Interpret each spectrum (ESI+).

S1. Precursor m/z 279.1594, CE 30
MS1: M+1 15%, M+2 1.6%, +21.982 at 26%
57.0708[19] <C4H9+>
125.0295[3]
149.0236[100] <C8H5O3+>
227.0016[4]
Annotation: Tentatively Diisobutyl phthalate, CC(C)COC(=O)c1ccccc1C(=O)OCC(C)C or a related isomer (C16H22O4, [M+H]+). Confidence 0.52. Retention time: 2.1 min.
Possible structures for C16H22O4 [M+H]+ (probability): Dibutyl phthalate, CCCCOC(=O)c1ccccc1C(=O)OCCCC, p=30%; Diisobutyl phthalate, CC(C)COC(=O)c1ccccc1C(=O)OCC(C)C, p=18%; MEHP, CCCCC(CC)COC(=O)c1ccccc1C(=O)O, p=6%; Octyl hydrogen phthalate, CCCCCCCCOC(=O)c1ccccc1C(=O)O, p=3%; none of these, p=43%

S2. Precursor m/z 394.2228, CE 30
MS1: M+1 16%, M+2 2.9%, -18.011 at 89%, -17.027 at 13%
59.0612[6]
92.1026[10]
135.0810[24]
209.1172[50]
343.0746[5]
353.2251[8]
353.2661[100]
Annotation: The ion is C21H32NO6+. A better scan would help confirm this. Much of the strong signal is not assigned to this ion. Retention time: 2.1 min.

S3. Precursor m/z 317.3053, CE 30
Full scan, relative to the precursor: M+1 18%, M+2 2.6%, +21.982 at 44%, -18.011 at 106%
55.0551[8] <C4H7+>
57.0709[84] <C4H9+>
69.0708[16] <C5H9+>
71.0864[62] <C5H11+>
81.0707[15] <C6H9+>
83.0862[18] <C6H11+>
85.1020[41] <C6H13+>
89.0604[26]
95.0861[15] <C7H11+>
97.1018[11] <C7H13+>
103.0759[25] <C5H11O2+>
109.1014[11] <C8H13+>
192.2182[7]
257.2477[100]
Annotation: Best ion formula, uncertain: C19H41O3+. Confidence 0.53. Retention time: 2.1 min.

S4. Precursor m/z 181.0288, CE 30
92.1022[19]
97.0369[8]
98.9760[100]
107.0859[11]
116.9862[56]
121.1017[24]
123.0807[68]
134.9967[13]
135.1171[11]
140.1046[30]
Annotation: Likely calcium adduct ion: CaC6H9N2O2+. Confidence 0.53. The spectrum may be mixed. Retention time: 1.8 min.

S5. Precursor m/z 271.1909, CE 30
67.0548[46] <C5H7+>
71.0622[47]
81.0705[64] <C6H9+>
83.0863[67] <C6H11+>
92.1020[96]
95.0861[100] <C7H11+>
123.0804[70] <C8H11O+>
Annotation: Best ion formula, uncertain: C15H27O4+. Confidence 0.88. The spectrum may be mixed. Retention time: 1.8 min.

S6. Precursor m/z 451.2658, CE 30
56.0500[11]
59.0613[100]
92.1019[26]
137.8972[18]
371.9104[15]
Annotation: Small ions: 59.0613 C2H7N2+, 56.0500 C3H6N+. Formula: undetermined. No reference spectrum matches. The spectrum may be mixed. Retention time: 2.0 min.

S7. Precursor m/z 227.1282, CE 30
55.0417[45]
81.0705[73] <C6H9+>
83.0863[58] <C6H11+>
92.1017[87]
92.1068[54]
95.0862[92] <C7H11+>
109.1014[73] <C8H13+>
121.1013[70] <C9H13+>
123.0807[100] <C8H11O+>
169.0864[71] <C9H13O3+>
Annotation: Likely formula C12H18O4 ([M+H]+, ion C12H19O4+). Confidence 0.85. The spectrum may be mixed. Retention time: 1.9 min.
Possible structures for C12H18O4 [M+H]+ (probability): bis(prop-2-enyl) hexanedioate, C=CCOC(=O)CCCCC(=O)OCC=C, p=40%; bis(prop-2-enyl) 2-propylpropanedioate, C=CCOC(=O)C(CCC)C(=O)OCC=C, p=7%; none of these, p=53%

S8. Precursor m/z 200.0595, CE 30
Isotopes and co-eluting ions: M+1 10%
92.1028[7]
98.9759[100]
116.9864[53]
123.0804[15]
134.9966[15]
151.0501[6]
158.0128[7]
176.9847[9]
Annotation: Likely calcium adduct ion: CaC7H14NO3+. Confidence 0.78. Retention time: 2.0 min.

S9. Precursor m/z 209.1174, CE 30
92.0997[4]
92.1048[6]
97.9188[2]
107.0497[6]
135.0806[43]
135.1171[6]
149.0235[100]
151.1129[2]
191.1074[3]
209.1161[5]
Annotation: The ion is C12H17O3+. Possibly formed in the source. Much of the strong signal is not assigned to this ion. The spectrum may be mixed. Retention time: 2.0 min.

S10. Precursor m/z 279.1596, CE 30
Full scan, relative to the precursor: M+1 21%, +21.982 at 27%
57.0708[26] <C4H9+>
72.9301[4]
116.9864[6]
149.0236[100] <C8H5O3+>
149.1150[4]
Annotation: Tentatively Diisobutyl phthalate, CC(C)COC(=O)c1ccccc1C(=O)OCC(C)C or a related isomer (C16H22O4, [M+H]+). Confidence 0.52. Retention time: 1.9 min.
Possible structures for C16H22O4 [M+H]+ (probability): Dibutyl phthalate, CCCCOC(=O)c1ccccc1C(=O)OCCCC, p=30%; Diisobutyl phthalate, CC(C)COC(=O)c1ccccc1C(=O)OCC(C)C, p=18%; MEHP, CCCCC(CC)COC(=O)c1ccccc1C(=O)O, p=7%; Octyl hydrogen phthalate, CCCCCCCCOC(=O)c1ccccc1C(=O)O, p=3%; none of these, p=42%

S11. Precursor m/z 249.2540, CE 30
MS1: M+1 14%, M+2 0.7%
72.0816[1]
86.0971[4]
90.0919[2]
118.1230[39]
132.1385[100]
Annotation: Small ions: 132.1385 C7H18NO+, 118.1230 C6H16NO+. Formula: undetermined. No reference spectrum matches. Retention time: 1.9 min.

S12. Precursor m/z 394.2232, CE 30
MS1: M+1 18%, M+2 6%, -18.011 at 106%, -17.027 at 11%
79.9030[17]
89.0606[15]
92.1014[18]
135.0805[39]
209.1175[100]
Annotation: The ion is C21H32NO6+. A better scan would help confirm this. Retention time: 1.8 min.

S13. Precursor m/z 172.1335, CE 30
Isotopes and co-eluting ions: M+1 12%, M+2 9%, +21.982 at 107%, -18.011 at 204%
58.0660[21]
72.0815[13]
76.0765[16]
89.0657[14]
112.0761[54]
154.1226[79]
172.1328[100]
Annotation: Small ions: 76.0765 C3H10NO+, 72.0815 C4H10N+, 58.0660 C3H8N+. Formula: undetermined. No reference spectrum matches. Retention time: 1.9 min.

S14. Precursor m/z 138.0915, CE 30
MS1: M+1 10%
92.1054[1]
93.0701[1] <C7H9+>
96.0814[1] <C6H10N+>
110.0964[1] <C7H12N+>
120.0810[1] <C8H10N+>
138.0914[100] <C8H12NO+ (precursor)>
Annotation: The ion is C8H12NO+. Confidence 1.00. Retention time: 2.1 min.

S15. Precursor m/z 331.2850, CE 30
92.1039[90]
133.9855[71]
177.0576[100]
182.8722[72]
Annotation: The ion is C19H39O4+. A better scan would help confirm this. Much of the strong signal is not assigned to this ion. The spectrum may be mixed. Retention time: 1.8 min.

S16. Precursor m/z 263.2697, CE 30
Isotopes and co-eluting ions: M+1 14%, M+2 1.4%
86.0971[4] <C5H12N+>
90.0922[3]
92.1046[2]
118.1234[2]
119.0195[4]
126.9700[2]
132.1385[100] <C7H18NO+>
146.1541[8] <C8H20NO+>
161.0656[2]
256.1750[2]
Annotation: Best ion formula, uncertain: C14H35N2O2+. A better scan would help confirm this. Confidence 0.82. Retention time: 1.9 min.

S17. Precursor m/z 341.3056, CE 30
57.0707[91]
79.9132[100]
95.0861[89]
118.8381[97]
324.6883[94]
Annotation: Best ion formula, uncertain: C21H41O3+. A better scan would help confirm this. Much of the strong signal is not assigned to this ion. The spectrum may be mixed. Retention time: 1.9 min.

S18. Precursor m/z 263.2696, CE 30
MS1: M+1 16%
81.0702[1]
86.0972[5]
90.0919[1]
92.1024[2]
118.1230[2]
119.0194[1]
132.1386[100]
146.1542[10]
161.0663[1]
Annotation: Possibly a dimer of the ion at 132.1386. Small ions: 146.1542 C8H20NO+, 132.1386 C7H18NO+. Formula: undetermined. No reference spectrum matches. Retention time: 2.0 min.

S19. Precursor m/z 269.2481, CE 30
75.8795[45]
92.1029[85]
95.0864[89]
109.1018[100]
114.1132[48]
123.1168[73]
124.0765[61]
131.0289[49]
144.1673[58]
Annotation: Best ion formula, uncertain: C17H33O2+. Much of the strong signal is not assigned to this ion. The spectrum may be mixed. Retention time: 1.8 min.

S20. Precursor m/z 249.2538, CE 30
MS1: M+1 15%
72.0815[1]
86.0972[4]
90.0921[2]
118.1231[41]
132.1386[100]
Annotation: Small ions: 132.1386 C7H18NO+, 118.1231 C6H16NO+. Formula: undetermined. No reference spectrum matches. Retention time: 2.1 min.

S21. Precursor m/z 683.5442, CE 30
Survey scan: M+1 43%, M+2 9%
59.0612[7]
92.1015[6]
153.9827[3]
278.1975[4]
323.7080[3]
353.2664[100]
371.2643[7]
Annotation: The ion is C38H76NaO8+. This ion alone may not settle the call. Retention time: 1.9 min.

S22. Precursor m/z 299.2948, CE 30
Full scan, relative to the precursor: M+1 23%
55.0551[12] <C4H7+>
57.0709[91] <C4H9+>
69.0708[19] <C5H9+>
71.0864[65] <C5H11+>
81.0707[30] <C6H9+>
83.0861[14] <C6H11+>
85.1020[38] <C6H13+>
89.0602[29]
95.0862[35] <C7H11+>
97.1019[24] <C7H13+>
103.0761[28] <C5H11O2+>
109.1014[16] <C8H13+>
117.0914[17] <C6H13O2+>
257.2478[100]
Annotation: Likely formula C19H38O2 ([M+H]+, ion C19H39O2+). Confidence 0.94. Retention time: 2.1 min.

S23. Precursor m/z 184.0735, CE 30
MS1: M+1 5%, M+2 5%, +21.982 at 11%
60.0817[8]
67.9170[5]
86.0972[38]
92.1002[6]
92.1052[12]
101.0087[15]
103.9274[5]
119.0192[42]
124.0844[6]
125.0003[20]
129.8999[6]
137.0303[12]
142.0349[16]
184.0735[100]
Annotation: The ion is C5H15NO4P+. Retention time: 2.1 min.

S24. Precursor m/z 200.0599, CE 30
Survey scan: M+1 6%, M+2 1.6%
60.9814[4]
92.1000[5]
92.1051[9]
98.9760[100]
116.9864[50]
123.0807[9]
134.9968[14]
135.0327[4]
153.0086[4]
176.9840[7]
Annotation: Likely calcium adduct ion: CaC7H14NO3+. Confidence 0.78. Retention time: 1.8 min.

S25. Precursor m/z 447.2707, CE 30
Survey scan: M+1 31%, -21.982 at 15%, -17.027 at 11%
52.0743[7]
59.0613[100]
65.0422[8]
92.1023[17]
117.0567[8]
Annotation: Small ions: 59.0613 C2H7N2+. Formula candidates: C21H39N2O8+ (score 0.11, explains 45%). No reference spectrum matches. Retention time: 2.1 min.

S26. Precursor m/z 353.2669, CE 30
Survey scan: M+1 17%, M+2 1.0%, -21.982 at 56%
57.0707[13] <C4H9+>
69.0708[29] <C5H9+>
73.9882[13]
92.1040[30]
95.0862[24] <C7H11+>
109.1016[26] <C8H13+>
236.7607[14]
353.2668[100] <C19H38NaO4+ (precursor)>
Annotation: The ion is C19H38NaO4+. Likely class: Glycerolipids. This ion alone may not settle the call. Confidence 0.98. Retention time: 1.9 min.

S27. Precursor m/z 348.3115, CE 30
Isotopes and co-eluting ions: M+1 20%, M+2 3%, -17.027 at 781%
57.0709[61] <C4H9+>
71.0864[76] <C5H11+>
81.0707[28] <C6H9+>
83.0865[36] <C6H11+>
85.1017[40] <C6H13+>
92.1012[21]
92.1059[16]
95.0859[58] <C7H11+>
97.1017[25] <C7H13+>
109.1019[20] <C8H13+>
123.1169[22] <C9H15+>
136.0622[26]
239.2366[43]
313.2743[100]
Annotation: The ion is C19H42NO4+. Likely class: Glycerolipids. Confidence 1.00. Retention time: 1.9 min.

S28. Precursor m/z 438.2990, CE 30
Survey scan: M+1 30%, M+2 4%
66.0078[14]
74.8762[17]
89.0606[25]
133.0860[21]
136.1248[15]
171.9960[14]
266.2852[100] <C18H36N+>
284.2949[23]
Annotation: A weak lead: LPE O-16:1, C21H44NO6P, [M+H]+. Confidence 0.69. Retention time: 1.8 min.

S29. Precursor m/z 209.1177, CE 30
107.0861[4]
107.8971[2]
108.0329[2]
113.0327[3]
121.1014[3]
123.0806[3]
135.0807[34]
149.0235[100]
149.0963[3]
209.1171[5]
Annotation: The ion is C12H17O3+. Much of the strong signal is not assigned to this ion. The spectrum may be mixed. Retention time: 1.8 min.

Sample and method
Organism: Homo sapiens
Mass spectrometer: Thermo Q Exactive Orbitrap
Method: positive ion mode, C18 reversed phase
Extract: methanol
Strain: A375
Material: melanoma cells
This injection: chromatography: Reversed phase; Phenomenex Kinetex C18 (30 x 2.1mm,1.7 um)
Project: Ranolazine induced metabolic rewiring improves melanoma responses to targeted therapy and immunotherapy - lipidomics
